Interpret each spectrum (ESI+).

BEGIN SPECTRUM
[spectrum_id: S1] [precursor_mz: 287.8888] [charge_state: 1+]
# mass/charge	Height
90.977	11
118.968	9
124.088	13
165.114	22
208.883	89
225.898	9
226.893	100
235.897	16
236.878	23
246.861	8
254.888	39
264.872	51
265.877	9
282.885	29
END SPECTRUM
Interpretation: Likely inorganic or metal-containing ion. It comes off at 362 s.

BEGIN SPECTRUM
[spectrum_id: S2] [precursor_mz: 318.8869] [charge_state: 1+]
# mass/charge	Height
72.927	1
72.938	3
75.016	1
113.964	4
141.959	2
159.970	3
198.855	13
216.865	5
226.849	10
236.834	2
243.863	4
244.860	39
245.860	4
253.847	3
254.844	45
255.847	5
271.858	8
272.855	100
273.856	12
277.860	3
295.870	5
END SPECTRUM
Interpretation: Likely inorganic or metal-containing ion. It comes off at 363 s.

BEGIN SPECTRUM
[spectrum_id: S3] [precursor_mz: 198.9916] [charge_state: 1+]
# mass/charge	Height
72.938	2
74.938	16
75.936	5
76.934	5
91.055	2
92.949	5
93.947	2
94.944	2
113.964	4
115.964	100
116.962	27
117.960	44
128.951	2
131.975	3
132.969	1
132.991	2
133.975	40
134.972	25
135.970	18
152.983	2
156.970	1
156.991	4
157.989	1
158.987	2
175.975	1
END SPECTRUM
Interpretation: Likely inorganic or metal-containing ion. It comes off at 363 s.

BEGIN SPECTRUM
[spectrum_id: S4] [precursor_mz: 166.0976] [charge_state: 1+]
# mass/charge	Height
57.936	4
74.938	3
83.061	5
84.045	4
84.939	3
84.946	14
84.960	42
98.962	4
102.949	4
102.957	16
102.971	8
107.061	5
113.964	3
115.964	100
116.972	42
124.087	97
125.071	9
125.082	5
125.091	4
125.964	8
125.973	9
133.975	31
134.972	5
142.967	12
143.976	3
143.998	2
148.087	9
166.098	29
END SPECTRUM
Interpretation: Tentative composition C8H12N3O+. Some main peaks are unassigned, so the spectrum may be mixed. It comes off at 363 s.

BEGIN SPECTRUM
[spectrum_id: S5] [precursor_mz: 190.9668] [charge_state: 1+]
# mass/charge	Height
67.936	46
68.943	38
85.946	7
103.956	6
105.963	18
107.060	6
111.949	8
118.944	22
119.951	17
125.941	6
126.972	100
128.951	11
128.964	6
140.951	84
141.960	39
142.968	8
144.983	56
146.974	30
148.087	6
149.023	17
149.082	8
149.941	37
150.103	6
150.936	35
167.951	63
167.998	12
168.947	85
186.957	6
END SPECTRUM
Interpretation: Likely inorganic or metal-containing ion. It comes off at 364 s.

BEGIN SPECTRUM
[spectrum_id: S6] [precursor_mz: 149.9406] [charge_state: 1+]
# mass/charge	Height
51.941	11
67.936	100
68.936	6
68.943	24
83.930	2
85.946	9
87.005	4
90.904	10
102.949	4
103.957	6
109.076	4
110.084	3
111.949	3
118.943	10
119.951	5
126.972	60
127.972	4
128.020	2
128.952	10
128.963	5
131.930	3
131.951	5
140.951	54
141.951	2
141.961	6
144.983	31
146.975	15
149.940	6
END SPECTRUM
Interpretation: Likely inorganic or metal-containing ion. It comes off at 364 s.

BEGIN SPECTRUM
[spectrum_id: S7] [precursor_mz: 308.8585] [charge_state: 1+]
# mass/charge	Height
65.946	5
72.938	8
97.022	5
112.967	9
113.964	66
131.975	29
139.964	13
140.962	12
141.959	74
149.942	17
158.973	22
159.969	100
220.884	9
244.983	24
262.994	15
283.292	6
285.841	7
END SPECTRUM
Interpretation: Likely inorganic or metal-containing ion. It comes off at 365 s.

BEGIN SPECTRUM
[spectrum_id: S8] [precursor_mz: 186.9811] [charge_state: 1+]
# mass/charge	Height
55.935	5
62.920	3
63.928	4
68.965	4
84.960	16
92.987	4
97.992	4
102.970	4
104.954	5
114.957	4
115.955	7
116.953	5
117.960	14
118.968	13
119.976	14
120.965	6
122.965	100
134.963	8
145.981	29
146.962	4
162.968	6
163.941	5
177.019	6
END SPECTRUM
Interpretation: Likely inorganic or metal-containing ion. It comes off at 365 s.

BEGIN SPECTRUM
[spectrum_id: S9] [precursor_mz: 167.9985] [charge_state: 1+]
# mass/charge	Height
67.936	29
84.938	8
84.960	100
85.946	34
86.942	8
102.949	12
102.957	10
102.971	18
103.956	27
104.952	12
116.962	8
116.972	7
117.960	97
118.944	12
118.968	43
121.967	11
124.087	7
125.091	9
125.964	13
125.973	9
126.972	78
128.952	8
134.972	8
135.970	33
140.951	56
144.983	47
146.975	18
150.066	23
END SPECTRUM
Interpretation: Likely inorganic or metal-containing ion. It comes off at 365 s.

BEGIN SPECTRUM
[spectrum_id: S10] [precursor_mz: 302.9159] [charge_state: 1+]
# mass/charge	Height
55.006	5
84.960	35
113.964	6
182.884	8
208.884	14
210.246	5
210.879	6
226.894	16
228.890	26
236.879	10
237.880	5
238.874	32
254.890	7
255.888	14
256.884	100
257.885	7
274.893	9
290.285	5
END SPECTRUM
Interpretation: Likely inorganic or metal-containing ion. It comes off at 366 s.

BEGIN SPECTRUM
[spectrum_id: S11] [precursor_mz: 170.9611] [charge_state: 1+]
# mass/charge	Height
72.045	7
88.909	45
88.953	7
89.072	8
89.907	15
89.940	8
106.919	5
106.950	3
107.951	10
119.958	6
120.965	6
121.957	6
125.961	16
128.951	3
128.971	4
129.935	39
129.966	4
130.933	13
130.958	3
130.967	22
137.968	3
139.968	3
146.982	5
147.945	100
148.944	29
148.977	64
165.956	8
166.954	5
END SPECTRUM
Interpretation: Likely inorganic or metal-containing ion. It comes off at 366 s.

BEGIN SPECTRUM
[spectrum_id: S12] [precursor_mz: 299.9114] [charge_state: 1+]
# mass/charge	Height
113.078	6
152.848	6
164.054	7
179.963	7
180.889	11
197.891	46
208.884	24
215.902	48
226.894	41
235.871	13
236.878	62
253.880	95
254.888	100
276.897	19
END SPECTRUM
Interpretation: Likely inorganic or metal-containing ion. It comes off at 366 s.

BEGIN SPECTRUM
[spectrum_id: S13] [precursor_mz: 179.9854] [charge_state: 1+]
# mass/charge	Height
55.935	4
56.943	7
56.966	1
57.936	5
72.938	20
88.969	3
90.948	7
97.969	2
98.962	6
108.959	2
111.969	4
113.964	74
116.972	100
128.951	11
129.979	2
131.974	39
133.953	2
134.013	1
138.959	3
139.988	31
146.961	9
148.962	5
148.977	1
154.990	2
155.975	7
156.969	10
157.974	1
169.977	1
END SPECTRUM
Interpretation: Reads as iron adduct ion (FeC5H6N3O+). It comes off at 367 s.

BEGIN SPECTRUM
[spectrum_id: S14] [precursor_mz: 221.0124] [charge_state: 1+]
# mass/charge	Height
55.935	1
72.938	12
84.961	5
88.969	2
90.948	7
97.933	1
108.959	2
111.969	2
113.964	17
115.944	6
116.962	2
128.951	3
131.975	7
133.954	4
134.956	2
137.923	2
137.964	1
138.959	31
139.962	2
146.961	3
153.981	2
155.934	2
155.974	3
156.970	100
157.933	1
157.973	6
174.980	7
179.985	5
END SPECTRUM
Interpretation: Likely inorganic or metal-containing ion. It comes off at 368 s.

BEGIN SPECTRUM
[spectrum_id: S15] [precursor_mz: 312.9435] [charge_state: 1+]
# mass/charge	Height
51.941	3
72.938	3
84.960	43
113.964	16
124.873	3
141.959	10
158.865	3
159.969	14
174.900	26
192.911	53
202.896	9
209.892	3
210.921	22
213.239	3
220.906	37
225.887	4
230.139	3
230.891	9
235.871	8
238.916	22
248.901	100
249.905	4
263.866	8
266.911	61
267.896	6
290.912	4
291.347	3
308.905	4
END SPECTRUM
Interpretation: Likely inorganic or metal-containing ion. It comes off at 368 s.

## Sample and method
Instrument: Q Exactive
Sample: run type: blank; method: C18 RP UHPLC, Q Exactive, positive mode
Data set: Lab Serum Samples 11122019
